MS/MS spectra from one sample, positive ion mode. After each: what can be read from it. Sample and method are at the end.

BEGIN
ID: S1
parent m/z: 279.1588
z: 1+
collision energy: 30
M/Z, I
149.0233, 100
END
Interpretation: Ion C16H23O4+, likely [M+H]+ of C16H22O4; structure open. Class: Benzene and substituted derivatives. tR 4.8 min.
Fragment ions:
149.0233: C8H5O3+
Structure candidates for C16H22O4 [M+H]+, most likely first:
Dibutyl phthalate, CCCCOC(=O)c1ccccc1C(=O)OCCCC: 44%
Diisobutyl phthalate, CC(C)COC(=O)c1ccccc1C(=O)OCC(C)C: 11%
Octyl hydrogen phthalate, CCCCCCCCOC(=O)c1ccccc1C(=O)O: 7%
other: 38%

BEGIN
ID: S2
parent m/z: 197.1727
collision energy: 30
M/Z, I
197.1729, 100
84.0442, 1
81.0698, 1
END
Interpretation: Ion formula C12H22NO+; adduct and structure open. The selected precursor is its M+1 isotope peak. tR 4.9 min.

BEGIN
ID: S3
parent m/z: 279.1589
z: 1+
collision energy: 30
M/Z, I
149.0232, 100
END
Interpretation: Tentatively Dibutyl phthalate, CCCCOC(=O)c1ccccc1C(=O)OCCCC or a related isomer (C16H22O4, [M+H]+). tR 4.9 min.
Fragment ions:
149.0232: C8H5O3+
Structure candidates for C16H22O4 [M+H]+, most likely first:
Dibutyl phthalate, CCCCOC(=O)c1ccccc1C(=O)OCCCC: 44%
Diisobutyl phthalate, CC(C)COC(=O)c1ccccc1C(=O)OCC(C)C: 6%
Octyl hydrogen phthalate, CCCCCCCCOC(=O)c1ccccc1C(=O)O: 5%
other: 45%

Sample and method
Source: Homo sapiens
Mass spectrometer: Thermo Q Exactive HF hybrid Orbitrap
Treatment: fatty acid supplementation
Time: 6 days
Mass range: lowmz
Method: reversed phase C18, positive mode
Material: iPSC-derived cardiomyocytes
Genotype: HADHA mutant
Data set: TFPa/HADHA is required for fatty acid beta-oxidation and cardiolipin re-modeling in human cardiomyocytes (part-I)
